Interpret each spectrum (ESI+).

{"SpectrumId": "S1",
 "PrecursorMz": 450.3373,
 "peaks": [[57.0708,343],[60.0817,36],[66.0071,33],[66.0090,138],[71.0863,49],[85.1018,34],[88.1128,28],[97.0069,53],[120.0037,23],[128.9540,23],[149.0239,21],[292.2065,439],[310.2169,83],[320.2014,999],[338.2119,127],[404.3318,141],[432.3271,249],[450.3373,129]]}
Neutral losses: H2O to 432.3271, CH2O2 to 404.3318. tR 6.6 min. CE 27.5.

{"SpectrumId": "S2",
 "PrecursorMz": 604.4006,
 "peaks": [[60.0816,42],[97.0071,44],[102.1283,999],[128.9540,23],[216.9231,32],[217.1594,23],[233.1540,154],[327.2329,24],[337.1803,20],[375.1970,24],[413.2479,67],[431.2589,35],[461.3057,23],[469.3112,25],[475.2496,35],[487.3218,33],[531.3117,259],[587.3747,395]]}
Neutral losses: NH3 to 587.3747. Candidate ion formulas, none certain: C38H54NO5+ (score 0.90, explains 81%). If C38H54NO5+: peaks explained: 587.3747 C38H51O5+, 531.3117 C34H43O5+, 413.2479 C29H33O2+, 233.1540 C15H21O2+. The spectrum may be mixed. tR 6.6 min. CE 27.5.

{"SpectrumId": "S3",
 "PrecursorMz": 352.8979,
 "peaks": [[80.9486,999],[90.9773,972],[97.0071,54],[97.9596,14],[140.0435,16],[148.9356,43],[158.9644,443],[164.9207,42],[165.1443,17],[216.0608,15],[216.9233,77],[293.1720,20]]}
Likely inorganic or metal-containing ion. tR 6.7 min. CE 27.5.

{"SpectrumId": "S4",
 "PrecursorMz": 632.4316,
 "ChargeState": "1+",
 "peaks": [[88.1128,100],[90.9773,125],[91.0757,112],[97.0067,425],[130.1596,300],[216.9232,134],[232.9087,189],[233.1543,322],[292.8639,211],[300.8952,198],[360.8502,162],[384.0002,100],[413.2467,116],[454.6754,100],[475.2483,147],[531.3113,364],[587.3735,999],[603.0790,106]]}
Neutral losses: C2H7N to 587.3735. By mass alone: 130.1596 C8H20N+, 91.0757 C4H11O2+, 88.1128 C5H14N+. tR 6.7 min. CE 27.5.

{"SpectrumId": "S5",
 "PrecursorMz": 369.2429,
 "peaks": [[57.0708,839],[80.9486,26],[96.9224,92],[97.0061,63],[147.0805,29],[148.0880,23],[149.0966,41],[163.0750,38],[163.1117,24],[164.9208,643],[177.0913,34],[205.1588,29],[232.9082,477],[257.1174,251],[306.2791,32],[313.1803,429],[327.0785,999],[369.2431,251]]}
Ion formula probably C24H33O3+. Possibly formed in the source. Some main peaks are unassigned, so the spectrum may be mixed. The spectrum may be mixed. tR 6.7 min. CE 27.5.

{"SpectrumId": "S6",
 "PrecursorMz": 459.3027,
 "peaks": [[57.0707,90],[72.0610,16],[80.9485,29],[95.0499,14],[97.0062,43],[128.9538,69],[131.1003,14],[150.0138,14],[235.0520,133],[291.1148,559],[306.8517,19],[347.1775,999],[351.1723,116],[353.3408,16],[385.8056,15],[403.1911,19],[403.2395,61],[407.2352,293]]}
[M+H]+ of C28H43O3P; best candidate, uncertain: bis(2,4-ditert-butylphenyl) hydrogen phosphite, CC(C)(C)c1ccc(OP(O)Oc2ccc(C(C)(C)C)cc2C(C)(C)C)c(C(C)(C)C)c1. Class: Benzene and substituted derivatives. tR 6.7 min. CE 27.5.
Fragment ions: m/z 57.0707 C4H9+ | m/z 235.0520 C12H12O3P+ | m/z 291.1148 C16H20O3P+ loss of C12H24 | m/z 347.1775 C20H28O3P+ loss of C8H16 | m/z 403.2395 C24H36O3P+ loss of C4H8
Possible structures for C28H43O3P [M+H]+ (probability): bis(2,4-ditert-butylphenyl) hydrogen phosphite, CC(C)(C)c1ccc(OP(O)Oc2ccc(C(C)(C)C)cc2C(C)(C)C)c(C(C)(C)C)c1 (60%) | something else (40%)

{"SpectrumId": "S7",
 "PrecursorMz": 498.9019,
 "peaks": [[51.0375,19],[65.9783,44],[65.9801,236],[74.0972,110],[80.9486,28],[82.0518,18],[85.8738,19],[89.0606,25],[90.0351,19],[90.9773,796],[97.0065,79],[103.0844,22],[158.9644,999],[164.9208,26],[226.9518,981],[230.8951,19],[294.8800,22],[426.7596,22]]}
Reads as salt cluster ion (C7H3O10F6Na6+). tR 6.7 min. CE 27.5.

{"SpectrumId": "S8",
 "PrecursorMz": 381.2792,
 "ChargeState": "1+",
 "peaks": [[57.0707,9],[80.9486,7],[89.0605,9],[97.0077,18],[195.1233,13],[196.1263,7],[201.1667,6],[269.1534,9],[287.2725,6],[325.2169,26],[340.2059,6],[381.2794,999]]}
Ion formula probably C26H37O2+. tR 6.7 min. CE 27.5.

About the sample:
Sample origin: Homo sapiens
Instrument: Thermo Q Exactive Orbitrap
This injection: material: Adipocyte spheroids; treatment: adipogenic differentiation cocktail; extract: hexane phase; time: day 0; method: hexane phase; reversed phase C18; positive mode; strain: TERT-hWA
Data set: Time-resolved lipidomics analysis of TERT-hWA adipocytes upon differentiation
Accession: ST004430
